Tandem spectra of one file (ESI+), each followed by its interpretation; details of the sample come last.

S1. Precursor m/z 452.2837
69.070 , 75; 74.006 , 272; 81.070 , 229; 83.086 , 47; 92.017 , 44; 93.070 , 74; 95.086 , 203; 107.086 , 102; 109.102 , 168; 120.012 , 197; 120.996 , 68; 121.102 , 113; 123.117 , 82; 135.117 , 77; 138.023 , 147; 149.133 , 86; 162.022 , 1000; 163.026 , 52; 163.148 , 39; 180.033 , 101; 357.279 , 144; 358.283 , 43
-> Main product ions: 162.022 C5H8NO3S+, 95.086 C7H11+, 81.070 C6H9+, 74.006 C2H4NS+. [M+H]+ of C25H41NO4S; best candidate, uncertain: CC(=O)NC(CS(=O)CC=C(C)CCC=C(C)CCC=C(C)CCC=C(C)C)C(=O)O. tR 5.3 min.
Ranked candidates for C25H41NO4S [M+H]+: CC(=O)NC(CS(=O)CC=C(C)CCC=C(C)CCC=C(C)CCC=C(C)C)C(=O)O, p=0.52; something else, p=0.48

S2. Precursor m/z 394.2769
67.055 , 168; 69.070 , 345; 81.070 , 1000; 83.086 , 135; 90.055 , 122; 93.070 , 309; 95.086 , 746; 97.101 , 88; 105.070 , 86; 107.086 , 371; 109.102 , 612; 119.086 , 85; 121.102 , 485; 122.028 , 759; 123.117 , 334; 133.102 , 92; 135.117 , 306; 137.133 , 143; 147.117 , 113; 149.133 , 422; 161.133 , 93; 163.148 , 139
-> Fragment formulas: 149.133 C11H17+, 122.028 C3H8NO2S+, 121.102 C9H13+, 109.102 C8H13+, 95.086 C7H11+, 81.070 C6H9+. [M+H]+ of C23H39NO2S; best candidate, uncertain: S-geranylgeranyl-cysteine, CC(C)=CCCC(C)=CCCC(C)=CCCC(C)=CCSCC(N)C(=O)O. Class: Prenol lipids. tR 5.2 min.
Ranked candidates for C23H39NO2S [M+H]+: S-geranylgeranyl-cysteine, CC(C)=CCCC(C)=CCCC(C)=CCCC(C)=CCSCC(N)C(=O)O, p=0.59; CC(C)=CCCC(C)=CCC(C=C(C)CCC=C(C)C)SCC(N)C(=O)O, p=0.06; CC(C)=CCCC(C)=CCCC(C)=CCCC(C)=CCNC(CS)C(=O)O, p=0.05; CC(C)=CCCC(C)=CCCC(C)=CCCC(C)=CCOC(=O)C(N)CS, p=0.03; something else, p=0.27

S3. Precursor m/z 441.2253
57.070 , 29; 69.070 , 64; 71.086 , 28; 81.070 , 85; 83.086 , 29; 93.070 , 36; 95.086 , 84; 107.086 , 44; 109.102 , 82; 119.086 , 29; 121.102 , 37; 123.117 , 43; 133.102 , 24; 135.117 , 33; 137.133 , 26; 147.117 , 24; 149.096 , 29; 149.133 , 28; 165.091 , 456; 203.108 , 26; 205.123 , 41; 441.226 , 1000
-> Likely formula C24H34O6 ([M+Na]+, ion C24H34NaO6+). Class: Prenol lipids. Another ion of the same compound would help confirm this. tR 5.3 min.

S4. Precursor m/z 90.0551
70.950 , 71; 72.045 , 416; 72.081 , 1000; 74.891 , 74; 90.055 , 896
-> Likely formula C3H7NO2 ([M+H]+, ion C3H8NO2+). tR 5.3 min.

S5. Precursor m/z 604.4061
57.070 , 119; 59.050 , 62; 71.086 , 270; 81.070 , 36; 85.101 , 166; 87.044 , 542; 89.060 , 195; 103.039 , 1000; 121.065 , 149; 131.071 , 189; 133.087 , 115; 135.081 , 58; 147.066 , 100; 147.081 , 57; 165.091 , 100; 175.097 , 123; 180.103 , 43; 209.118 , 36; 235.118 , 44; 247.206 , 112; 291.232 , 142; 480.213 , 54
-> Fragments: 131.071 C6H11O3+, 103.039 C4H7O3+, 89.060 C4H9O2+, 87.044 C4H7O2+, 85.101 C6H13+, 71.086 C5H11+. Tentatively CCCCCCCCCc1ccc(OCCOCCOCCOCCOCCOCCOCCOCC(=O)O)cc1 or a related isomer (C31H54O10, [M+NH4]+). Class: Phenol ethers. tR 5.4 min.
Ranked candidates for C31H54O10 [M+NH4]+: CCCCCCCCCc1ccc(OCCOCCOCCOCCOCCOCCOCCOCC(=O)O)cc1, p=0.39; CCC(C)CCC(CC)c1ccc(OCCOCCOCCOCCOCCOCCOCCOCC(=O)O)cc1, p=0.05; CCCCCCC(C)(C)c1ccc(OCCOCCOCCOCCOCCOCCOCCOCC(=O)O)cc1 (in silico), p=0.03; something else, p=0.53

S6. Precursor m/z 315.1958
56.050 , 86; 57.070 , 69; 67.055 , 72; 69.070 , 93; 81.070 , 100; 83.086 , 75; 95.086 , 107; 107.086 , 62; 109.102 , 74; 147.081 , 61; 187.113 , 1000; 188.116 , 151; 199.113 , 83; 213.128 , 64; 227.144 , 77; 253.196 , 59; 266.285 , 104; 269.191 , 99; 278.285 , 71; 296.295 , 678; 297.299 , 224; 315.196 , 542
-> Tentatively CC(C)c1ccc2c(c1)C(=O)CC1C(C)(C(=O)O)CCCC21C or a related isomer (C20H26O3, [M+H]+). tR 5.1 min.

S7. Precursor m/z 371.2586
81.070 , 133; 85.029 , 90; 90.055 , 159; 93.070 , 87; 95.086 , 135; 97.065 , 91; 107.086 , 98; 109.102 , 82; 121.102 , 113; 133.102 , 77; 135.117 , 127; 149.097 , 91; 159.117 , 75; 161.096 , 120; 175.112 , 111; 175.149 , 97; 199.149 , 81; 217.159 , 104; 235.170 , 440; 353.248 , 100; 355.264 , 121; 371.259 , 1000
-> [M+H]+ of C24H34O3, probably 3-oxochola-4,6-dien-24-oate, CC(CCC(=O)O)C1CCC2C3C=CC4=CC(=O)CCC4(C)C3CCC12C. Class: Steroids and steroid derivatives. tR 5.2 min.
Ranked candidates for C24H34O3 [M+H]+: 3-oxochola-4,6-dien-24-oate, CC(CCC(=O)O)C1CCC2C3C=CC4=CC(=O)CCC4(C)C3CCC12C, p=0.86; something else, p=0.14

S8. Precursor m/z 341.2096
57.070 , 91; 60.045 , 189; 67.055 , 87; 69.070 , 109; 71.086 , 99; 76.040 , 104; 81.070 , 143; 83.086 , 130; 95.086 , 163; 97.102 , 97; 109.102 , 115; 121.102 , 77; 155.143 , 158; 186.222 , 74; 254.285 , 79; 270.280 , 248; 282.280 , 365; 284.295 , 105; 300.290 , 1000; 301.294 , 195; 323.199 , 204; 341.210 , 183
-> Ion formula probably C20H30NaO3+. This scan alone may not settle the call. Some main peaks are unassigned, so the spectrum may be mixed. tR 5.2 min.

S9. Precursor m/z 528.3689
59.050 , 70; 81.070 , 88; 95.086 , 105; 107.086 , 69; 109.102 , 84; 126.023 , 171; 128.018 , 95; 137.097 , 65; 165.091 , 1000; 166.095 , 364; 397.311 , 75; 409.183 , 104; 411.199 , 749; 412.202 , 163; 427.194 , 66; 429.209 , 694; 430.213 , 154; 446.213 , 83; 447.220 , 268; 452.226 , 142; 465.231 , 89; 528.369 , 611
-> The ion is C30H51NNaO5+. Another ion of the same compound would help confirm this. Some main peaks are unassigned, so the spectrum may be mixed. tR 5.1 min.

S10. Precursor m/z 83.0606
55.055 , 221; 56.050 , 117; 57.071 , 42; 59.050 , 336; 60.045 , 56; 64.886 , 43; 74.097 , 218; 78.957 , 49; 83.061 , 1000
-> The ion is C4H7N2+. May be an in-source fragment. tR 5.4 min.

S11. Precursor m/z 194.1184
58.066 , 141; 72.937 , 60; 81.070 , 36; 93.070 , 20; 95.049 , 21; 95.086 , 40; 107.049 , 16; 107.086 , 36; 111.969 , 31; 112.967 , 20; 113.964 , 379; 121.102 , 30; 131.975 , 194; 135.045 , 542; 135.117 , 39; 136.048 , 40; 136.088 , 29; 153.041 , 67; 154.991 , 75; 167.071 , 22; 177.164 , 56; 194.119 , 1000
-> [M]+ of C11H16NO2; best candidate, uncertain: (4-carboxyphenyl)methyl-trimethylazanium, C[N+](C)(C)Cc1ccc(C(=O)O)cc1. tR 5.3 min.

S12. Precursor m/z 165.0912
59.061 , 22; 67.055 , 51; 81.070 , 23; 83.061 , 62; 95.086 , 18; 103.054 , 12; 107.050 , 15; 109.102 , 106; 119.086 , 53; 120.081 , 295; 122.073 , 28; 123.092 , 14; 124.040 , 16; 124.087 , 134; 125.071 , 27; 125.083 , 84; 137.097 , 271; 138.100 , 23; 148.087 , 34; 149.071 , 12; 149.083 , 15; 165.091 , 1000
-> Precursor loses CO to 137.097, CH2O2 to 119.086. Low-mass fragments fit 137.097 C9H13O+, 124.087 C6H10N3+, 120.081 C8H10N+, 119.086 C9H11+, 109.102 C8H13+. Commonly read as 120.081 (phenylalanine immonium), though other structures fit. tR 5.5 min.

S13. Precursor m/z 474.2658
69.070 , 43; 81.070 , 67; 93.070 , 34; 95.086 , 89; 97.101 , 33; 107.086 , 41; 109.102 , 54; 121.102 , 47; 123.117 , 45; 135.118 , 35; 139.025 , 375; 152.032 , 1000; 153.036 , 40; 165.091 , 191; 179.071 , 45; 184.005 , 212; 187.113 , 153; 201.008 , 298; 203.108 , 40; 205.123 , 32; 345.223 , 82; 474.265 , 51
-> Likely formula C25H41NO4S ([M+Na]+, ion C25H41NNaO4S+). tR 5.3 min.
Ranked candidates for C25H41NO4S [M+Na]+: CC(=O)NC(CS(=O)CC=C(C)CCC=C(C)CCC=C(C)CCC=C(C)C)C(=O)O, p=0.48; something else, p=0.52

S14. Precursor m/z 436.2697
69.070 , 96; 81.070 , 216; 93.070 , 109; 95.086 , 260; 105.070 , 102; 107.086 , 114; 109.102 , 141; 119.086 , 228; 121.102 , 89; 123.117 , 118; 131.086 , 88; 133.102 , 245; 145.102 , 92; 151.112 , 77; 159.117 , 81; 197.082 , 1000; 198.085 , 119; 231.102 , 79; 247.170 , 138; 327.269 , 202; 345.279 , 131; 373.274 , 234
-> Fragments: 197.082 C10H13O4+, 133.102 C10H13+, 119.086 C9H11+, 95.086 C7H11+. Likely formula C24H34O6 ([M+NH4]+, ion C24H38NO6+). tR 5.3 min.

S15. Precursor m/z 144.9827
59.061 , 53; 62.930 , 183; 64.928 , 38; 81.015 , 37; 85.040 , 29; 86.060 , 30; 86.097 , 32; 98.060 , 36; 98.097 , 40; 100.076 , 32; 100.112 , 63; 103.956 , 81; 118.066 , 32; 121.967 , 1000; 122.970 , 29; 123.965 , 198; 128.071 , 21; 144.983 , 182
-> Likely inorganic or metal-containing ion. tR 5.1 min.

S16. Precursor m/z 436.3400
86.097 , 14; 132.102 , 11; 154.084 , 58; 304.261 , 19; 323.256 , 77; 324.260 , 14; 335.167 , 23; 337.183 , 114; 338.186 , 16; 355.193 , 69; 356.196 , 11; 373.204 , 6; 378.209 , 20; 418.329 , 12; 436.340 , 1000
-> The ion is C24H47NNaO4+. Another ion of the same compound would help confirm this. tR 5.4 min.

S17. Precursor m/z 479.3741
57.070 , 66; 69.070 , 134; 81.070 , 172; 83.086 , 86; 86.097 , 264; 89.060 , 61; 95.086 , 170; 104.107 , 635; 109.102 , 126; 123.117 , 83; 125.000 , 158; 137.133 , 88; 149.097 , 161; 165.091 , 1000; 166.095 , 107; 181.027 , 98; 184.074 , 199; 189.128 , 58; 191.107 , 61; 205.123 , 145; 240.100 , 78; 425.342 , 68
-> Low-mass fragments fit 149.097 C10H13O+, 104.107 C5H14NO+, 95.086 C7H11+, 86.097 C5H12N+, 81.070 C6H9+. Commonly read as 104.107 (choline), though other structures fit. tR 5.2 min.

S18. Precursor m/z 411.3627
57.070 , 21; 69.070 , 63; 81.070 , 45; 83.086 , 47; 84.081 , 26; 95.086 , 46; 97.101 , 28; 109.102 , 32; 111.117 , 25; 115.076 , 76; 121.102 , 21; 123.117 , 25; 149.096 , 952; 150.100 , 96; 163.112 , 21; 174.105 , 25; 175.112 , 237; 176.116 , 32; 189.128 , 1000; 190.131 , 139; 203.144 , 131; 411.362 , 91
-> Tentatively CC(C)=CCCC(C)CCCC(C)=CCCC1(C)CCc2cc(C)c(C)c(C)c2O1 or a related isomer (C29H46O, [M+H]+). Class: Prenol lipids. tR 5.1 min.
Ranked candidates: CC(C)=CCCC(C)CCCC(C)=CCCC1(C)CCc2cc(C)c(C)c(C)c2O1 as [M+H]+, p=0.09; CC(C)=CCCC(C)CCCC(C)CCCC1(C)CCc2c(C)c(O)c(C)c(C)c2O1 as [M+H-H2O]+, p=0.06; CC(C)=CCCC(C)CCCC(C)=CCCC1(C)CCc2c(C)cc(C)c(C)c2O1 as [M+H]+ (in silico), p=0.03; something else, p=0.82

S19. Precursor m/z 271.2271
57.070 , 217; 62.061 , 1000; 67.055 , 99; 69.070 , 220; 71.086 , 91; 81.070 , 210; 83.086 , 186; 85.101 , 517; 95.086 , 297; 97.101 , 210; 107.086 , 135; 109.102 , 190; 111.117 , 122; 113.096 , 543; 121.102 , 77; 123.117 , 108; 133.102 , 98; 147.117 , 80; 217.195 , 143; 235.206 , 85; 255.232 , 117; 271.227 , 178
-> Likely formula C16H30O3 ([M+H]+, ion C16H31O3+). tR 5.2 min.
Ranked candidates for C16H30O3 [M+H]+: 10-keto palmitic acid, CCCCCCC(=O)CCCCCCCCC(=O)O, p=0.30; something else, p=0.70

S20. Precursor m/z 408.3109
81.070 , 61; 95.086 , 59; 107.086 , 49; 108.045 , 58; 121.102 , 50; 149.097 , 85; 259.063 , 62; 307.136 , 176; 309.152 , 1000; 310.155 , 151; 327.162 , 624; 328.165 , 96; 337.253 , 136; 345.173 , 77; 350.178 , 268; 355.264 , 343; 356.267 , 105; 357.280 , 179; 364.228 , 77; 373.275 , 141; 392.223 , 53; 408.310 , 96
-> Ion formula probably C24H42NO4+. Some main peaks are unassigned, so the spectrum may be mixed. tR 5.1 min.

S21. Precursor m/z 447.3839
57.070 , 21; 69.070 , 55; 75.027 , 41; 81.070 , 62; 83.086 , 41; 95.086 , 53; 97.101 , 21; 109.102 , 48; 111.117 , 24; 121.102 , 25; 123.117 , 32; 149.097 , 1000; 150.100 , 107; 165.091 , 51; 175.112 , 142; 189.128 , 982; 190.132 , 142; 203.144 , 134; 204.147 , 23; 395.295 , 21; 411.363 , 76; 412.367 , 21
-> Likely formula C29H50O3 ([M+H]+, ion C29H51O3+). Class: Prenol lipids. tR 5.1 min.
Ranked candidates for C29H50O3 [M+H]+: Tocopherylquinone, CC1=C(C)C(=O)C(CCC(C)(O)CCCC(C)CCCC(C)CCCC(C)C)=C(C)C1=O, p=0.30; Cc1c(C)c2c(c(C)c1O)CCC(C)(CCCC(C)CCCC(C)CCCC(C)(C)O)O2, p=0.08; Cc1c(C)c2c(c(C)c1O)CCC(C)(CCCC(C)CCCC(C)CCC(O)C(C)C)O2, p=0.03; Cc1cc(C)c2c(c1C)OC(C)(CCCC(C)CCCC(C)(O)CCCC(C)(C)O)CC2 (in silico), p=0.03; something else, p=0.56

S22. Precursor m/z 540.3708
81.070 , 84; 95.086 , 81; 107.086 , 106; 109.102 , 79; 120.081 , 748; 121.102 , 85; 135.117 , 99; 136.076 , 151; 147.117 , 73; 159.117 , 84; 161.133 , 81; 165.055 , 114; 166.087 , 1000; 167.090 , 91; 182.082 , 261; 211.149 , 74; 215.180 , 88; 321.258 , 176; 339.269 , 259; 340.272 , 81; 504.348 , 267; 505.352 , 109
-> [M+H]+ of C33H49NO5, probably Phe-DCA, CC(CCC(=O)NC(Cc1ccccc1)C(=O)O)C1CCC2C3CCC4CC(O)CCC4(C)C3CC(O)C12C. Class: Steroids and steroid derivatives. tR 5.1 min.
Ranked candidates for C33H49NO5 [M+H]+: Phe-DCA, CC(CCC(=O)NC(Cc1ccccc1)C(=O)O)C1CCC2C3CCC4CC(O)CCC4(C)C3CC(O)C12C, p=0.70; Phenylalanine conjugated chenodeoxycholic acid, CC(CCC(=O)NC(Cc1ccccc1)C(=O)O)C1CCC2C3C(O)CC4CC(O)CCC4(C)C3CCC12C, p=0.04; something else, p=0.26

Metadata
Sample origin: Mus musculus
Acquired on: Q-Exactive
Study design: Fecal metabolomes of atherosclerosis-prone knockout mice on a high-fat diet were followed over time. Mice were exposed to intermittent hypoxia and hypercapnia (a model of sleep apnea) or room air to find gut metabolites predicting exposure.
Material: feces
Project: assorted dataset
Accession: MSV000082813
